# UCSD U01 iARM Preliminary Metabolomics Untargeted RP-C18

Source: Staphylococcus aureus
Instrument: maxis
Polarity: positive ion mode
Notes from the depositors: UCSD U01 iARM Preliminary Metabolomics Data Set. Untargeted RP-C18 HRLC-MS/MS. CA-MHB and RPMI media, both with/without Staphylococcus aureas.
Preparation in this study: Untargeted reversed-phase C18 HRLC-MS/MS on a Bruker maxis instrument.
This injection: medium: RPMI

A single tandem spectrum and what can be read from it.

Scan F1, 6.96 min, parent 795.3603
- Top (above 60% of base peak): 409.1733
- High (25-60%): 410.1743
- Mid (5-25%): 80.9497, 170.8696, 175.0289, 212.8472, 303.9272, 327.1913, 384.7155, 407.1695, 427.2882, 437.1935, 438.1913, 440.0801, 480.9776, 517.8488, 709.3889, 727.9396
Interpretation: No formula scored well. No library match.
